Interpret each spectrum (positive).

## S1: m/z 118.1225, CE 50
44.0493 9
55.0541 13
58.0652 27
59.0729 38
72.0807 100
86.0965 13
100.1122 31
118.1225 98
Tentatively N,N-Diethylethanolamine, CCN(CC)CCO or a related isomer (C6H15NO, [M+H]+). Class: Organonitrogen compounds. The spectrum may be mixed. Retention 2.3 min.
Ranked candidates for C6H15NO [M+H]+: N,N-Diethylethanolamine, CCN(CC)CCO, p=40% | none of these, p=60%
Peak formulas, by exact mass: 44.0493: C2H6N+ (C4H10O lost) | 55.0541: C4H7+ (C2H9NO lost) | 58.0652: C3H8N+ (C3H8O lost) | 72.0807: C4H10N+ (C2H6O lost) | 86.0965: C5H12N+ (CH4O lost) | 100.1122: C6H14N+ (H2O lost) | 118.1225: C6H16NO+ (precursor)

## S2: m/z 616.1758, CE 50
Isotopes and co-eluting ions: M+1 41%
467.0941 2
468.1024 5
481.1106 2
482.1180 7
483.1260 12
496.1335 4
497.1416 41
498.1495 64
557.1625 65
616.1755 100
Tentative formulas, best first: C24H36NNaO14P+, score 0.27. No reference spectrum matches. Retention 2.3 min.

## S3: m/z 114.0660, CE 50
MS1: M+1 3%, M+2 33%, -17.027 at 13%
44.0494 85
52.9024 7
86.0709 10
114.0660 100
Ion C4H8N3O+, likely [M+H]+ of C4H7N3O; structure open. Retention 2.3 min.
Ranked candidates for C4H7N3O [M+H]+: Creatinine, CN1CC(=O)NC1=N, p=37% | none of these, p=63%
Peak formulas, by exact mass: 44.0494: C2H6N+ (C2H2N2O lost) | 86.0709: C3H8N3+ (CO lost) | 114.0660: C4H8N3O+ (precursor)

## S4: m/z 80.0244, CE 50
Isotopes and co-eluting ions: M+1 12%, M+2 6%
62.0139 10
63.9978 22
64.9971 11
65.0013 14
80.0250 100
Composition C2H7OS+; not identified further. What was isolated is the M+1 isotope of that ion. Retention 2.3 min.

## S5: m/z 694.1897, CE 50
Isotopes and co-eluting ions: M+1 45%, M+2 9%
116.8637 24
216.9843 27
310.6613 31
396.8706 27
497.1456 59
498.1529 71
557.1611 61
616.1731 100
No confident formula. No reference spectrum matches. Retention 2.3 min.

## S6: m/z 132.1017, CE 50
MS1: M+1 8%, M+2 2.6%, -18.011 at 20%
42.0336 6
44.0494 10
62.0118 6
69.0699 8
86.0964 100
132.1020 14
Likely Leucine, CC(C)CC(N)C(=O)O or a close isomer (C6H13NO2, [M+H]+). Class: Carboxylic acids and derivatives. Retention 2.3 min.
Ranked candidates for C6H13NO2 [M+H]+: Leucine, CC(C)CC(N)C(=O)O, p=81% | none of these, p=19%
Peak formulas, by exact mass: 42.0336: C2H4N+ (C4H10O2 lost) | 44.0494: C2H6N+ (C4H8O2 lost) | 69.0699: C5H9+ (CH5NO2 lost) | 86.0964: C5H12N+ (CH2O2 lost) | 132.1020: C6H14NO2+ (precursor)

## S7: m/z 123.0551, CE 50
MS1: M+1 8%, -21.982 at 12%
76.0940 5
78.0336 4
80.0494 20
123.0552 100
Ion C6H7N2O+, likely [M+H]+ of C6H6N2O; structure open. Retention 2.3 min.
Ranked candidates for C6H6N2O [M+H]+: Nicotinamide, NC(=O)c1cccnc1, p=43% | Isonicotinamide, NC(=O)c1ccncc1, p=8% | none of these, p=49%
Peak formulas, by exact mass: 78.0336: C5H4N+ (CH3NO lost) | 80.0494: C5H6N+ (HNCO lost) | 123.0552: C6H7N2O+ (precursor)

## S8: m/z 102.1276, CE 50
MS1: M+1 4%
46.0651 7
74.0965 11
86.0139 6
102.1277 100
Ion C6H16N+, likely [M+H]+ of C6H15N; structure open. Class: Organonitrogen compounds. Retention 2.3 min.
Ranked candidates for C6H15N [M+H]+: Triethylamine, CCN(CC)CC, p=48% | hexylamine, CCCCCCN, p=6% | none of these, p=46%
Peak formulas, by exact mass: 46.0651: C2H8N+ (C4H8 lost) | 74.0965: C4H12N+ (C2H4 lost) | 102.1277: C6H16N+ (precursor)

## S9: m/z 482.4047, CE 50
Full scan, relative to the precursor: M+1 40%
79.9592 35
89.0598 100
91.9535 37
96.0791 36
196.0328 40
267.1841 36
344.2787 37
Composition C25H56NO7+; not identified further. A better scan would help confirm this. Retention 2.3 min.

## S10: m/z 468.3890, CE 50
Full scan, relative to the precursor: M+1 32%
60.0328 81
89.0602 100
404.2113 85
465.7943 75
Ion formula probably C24H54NO7+. A better scan would help confirm this. Much of the strong signal is not assigned to this ion. Retention 2.3 min.

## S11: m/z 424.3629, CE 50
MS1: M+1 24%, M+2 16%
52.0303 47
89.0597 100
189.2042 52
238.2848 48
Tentatively Laureth-5, CCCCCCCCCCCCOCCOCCOCCOCCOCCO or a related isomer (C22H46O6, [M+NH4]+). A better scan would help confirm this. Retention 2.3 min.
Ranked candidates for C22H46O6 [M+NH4]+: Laureth-5, CCCCCCCCCCCCOCCOCCOCCOCCOCCO, p=55% | none of these, p=45%

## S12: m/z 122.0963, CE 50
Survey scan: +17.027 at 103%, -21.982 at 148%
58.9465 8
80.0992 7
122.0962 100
Composition C8H12N+; not identified further. A better scan would help confirm this. Retention 2.3 min.

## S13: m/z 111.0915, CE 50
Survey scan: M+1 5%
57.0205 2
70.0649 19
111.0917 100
Composition C6H11N2+; not identified further. A better scan would help confirm this. Retention 2.3 min.
Peak formulas, by exact mass: 70.0649: C4H8N+ (C2H3N lost) | 111.0917: C6H11N2+ (precursor)

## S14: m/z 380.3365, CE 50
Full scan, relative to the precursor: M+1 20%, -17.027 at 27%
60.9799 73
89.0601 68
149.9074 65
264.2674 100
Ion formula probably C20H46NO5+. Retention 2.3 min.

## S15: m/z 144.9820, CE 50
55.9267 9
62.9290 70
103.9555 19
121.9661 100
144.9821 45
Reads as inorganic or metal-containing ion. Retention 2.3 min.

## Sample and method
Sample origin: Homo sapiens (uninfected)
Acquired on: Thermo Orbitrap Exploris 240
Health: uninfected
Material: red blood cells
Time: 12 h
Dose: 41 µM
Sample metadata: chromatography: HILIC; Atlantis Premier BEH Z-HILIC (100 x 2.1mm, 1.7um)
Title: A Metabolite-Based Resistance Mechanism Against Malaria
